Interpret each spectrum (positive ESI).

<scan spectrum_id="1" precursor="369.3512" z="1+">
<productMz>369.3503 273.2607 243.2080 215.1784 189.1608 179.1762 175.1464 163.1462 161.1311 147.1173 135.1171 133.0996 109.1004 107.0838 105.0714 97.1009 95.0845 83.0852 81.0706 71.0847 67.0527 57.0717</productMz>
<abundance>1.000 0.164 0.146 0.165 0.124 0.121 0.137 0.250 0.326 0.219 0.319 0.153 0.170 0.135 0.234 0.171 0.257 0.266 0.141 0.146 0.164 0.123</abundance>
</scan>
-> The ion is C27H45+.

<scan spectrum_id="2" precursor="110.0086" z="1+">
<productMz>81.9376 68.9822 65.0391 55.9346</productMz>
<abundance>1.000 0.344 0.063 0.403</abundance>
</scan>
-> Reads as inorganic or metal-containing ion.

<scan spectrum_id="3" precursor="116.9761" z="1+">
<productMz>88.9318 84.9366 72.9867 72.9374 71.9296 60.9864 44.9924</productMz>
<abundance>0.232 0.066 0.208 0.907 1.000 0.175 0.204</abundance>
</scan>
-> Reads as inorganic or metal-containing ion.

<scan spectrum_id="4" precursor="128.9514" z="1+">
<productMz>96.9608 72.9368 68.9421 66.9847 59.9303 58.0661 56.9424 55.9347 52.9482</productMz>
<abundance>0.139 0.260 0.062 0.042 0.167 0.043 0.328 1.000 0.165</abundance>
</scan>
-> Reads as inorganic or metal-containing ion.

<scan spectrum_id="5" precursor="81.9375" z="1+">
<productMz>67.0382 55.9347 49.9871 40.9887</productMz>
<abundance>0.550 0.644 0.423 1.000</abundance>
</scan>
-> Reads as inorganic or metal-containing ion.

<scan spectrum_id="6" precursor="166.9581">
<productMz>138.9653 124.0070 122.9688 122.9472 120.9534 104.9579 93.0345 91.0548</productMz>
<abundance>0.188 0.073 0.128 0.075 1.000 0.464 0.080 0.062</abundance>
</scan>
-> Reads as inorganic or metal-containing ion.

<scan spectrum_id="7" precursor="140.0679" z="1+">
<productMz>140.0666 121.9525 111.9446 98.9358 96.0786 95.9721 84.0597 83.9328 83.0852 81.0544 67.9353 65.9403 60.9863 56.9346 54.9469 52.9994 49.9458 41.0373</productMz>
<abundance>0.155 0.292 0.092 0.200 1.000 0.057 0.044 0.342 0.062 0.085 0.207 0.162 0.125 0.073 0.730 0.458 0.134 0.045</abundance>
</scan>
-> Ion formula probably C5H11NNaO2+. The call may need more than this one scan. Much of the strong signal is not assigned to this ion.

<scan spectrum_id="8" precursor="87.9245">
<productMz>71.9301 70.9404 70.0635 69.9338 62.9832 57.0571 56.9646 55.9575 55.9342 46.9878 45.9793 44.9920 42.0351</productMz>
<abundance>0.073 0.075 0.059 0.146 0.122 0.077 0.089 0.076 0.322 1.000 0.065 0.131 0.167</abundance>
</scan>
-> Reads as inorganic or metal-containing ion.

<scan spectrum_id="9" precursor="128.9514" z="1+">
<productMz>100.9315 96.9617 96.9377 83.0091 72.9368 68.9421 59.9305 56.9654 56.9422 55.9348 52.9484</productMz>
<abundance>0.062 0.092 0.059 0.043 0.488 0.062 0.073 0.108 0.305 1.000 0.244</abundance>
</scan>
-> Reads as inorganic or metal-containing ion.

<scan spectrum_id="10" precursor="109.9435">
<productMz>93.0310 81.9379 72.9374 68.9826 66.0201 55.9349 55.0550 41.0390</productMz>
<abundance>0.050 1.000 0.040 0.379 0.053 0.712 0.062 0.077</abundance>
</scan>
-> Reads as inorganic or metal-containing ion.

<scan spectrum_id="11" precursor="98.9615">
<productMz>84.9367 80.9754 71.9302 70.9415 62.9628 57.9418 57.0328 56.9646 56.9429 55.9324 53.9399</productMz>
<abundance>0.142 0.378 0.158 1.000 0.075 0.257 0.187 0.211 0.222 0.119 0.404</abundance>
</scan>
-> Reads as inorganic or metal-containing ion.

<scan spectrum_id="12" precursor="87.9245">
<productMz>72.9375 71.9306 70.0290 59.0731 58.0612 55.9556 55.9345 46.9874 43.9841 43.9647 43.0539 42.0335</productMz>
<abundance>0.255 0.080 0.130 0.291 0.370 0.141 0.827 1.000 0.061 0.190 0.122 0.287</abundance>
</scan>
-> Reads as inorganic or metal-containing ion.

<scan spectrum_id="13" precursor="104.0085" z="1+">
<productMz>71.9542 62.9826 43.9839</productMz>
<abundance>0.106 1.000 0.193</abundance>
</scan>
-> Reads as inorganic or metal-containing ion.

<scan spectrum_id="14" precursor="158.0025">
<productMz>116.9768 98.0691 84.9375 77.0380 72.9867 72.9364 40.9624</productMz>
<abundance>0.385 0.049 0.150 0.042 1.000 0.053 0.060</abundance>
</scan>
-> Reads as inorganic or metal-containing ion.

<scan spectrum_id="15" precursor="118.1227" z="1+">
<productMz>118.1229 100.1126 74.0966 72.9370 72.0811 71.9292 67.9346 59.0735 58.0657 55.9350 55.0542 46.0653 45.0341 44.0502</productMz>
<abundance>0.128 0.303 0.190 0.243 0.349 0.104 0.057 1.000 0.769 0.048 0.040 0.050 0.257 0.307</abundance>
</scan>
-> [M+H]+ of C6H15NO, probably N,N-Diethylethanolamine, CCN(CC)CCO.
Candidates for C6H15NO [M+H]+, with the chance of each: N,N-Diethylethanolamine, CCN(CC)CCO (0.79); none of these (0.21)
Peak formulas, by exact mass: 118.1229 C6H16NO+ precursor; 100.1126 C6H14N+; 74.0966 C4H12N+; 72.0811 C4H10N+; 58.0657 C3H8N+; 55.0542 C4H7+; 46.0653 C2H8N+; 45.0341 C2H5O+; 44.0502 C2H6N+

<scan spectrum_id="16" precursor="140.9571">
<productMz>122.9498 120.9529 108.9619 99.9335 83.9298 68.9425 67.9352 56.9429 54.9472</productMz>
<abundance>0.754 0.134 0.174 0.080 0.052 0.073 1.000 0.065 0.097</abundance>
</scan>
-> Reads as inorganic or metal-containing ion.

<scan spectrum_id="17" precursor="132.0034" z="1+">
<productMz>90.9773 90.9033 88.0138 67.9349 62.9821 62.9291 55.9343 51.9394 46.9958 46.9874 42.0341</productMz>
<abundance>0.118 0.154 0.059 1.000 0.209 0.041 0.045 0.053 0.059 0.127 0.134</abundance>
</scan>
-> Reads as inorganic or metal-containing ion.

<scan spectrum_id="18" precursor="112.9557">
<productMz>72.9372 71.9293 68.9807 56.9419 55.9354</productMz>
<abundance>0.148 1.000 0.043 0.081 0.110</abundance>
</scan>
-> Reads as inorganic or metal-containing ion.

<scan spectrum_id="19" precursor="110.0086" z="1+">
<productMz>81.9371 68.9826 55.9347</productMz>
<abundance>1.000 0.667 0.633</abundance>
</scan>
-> Reads as inorganic or metal-containing ion.

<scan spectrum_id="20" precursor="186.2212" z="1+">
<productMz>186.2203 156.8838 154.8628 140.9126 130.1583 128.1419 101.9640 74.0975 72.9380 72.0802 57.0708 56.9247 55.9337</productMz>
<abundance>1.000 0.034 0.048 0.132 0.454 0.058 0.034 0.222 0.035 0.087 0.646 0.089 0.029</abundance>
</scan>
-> Ion formula probably C12H28N+. The call may need more than this one scan.

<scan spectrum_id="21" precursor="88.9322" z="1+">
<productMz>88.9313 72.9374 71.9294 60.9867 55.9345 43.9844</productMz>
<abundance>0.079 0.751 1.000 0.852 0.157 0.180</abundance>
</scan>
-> Reads as inorganic or metal-containing ion.

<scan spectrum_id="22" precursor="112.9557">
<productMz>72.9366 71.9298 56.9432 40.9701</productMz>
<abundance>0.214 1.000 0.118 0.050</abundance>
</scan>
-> Reads as inorganic or metal-containing ion.

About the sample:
Species: Homo sapiens
MS platform: 6545 Q-TOF LC/MS
Project: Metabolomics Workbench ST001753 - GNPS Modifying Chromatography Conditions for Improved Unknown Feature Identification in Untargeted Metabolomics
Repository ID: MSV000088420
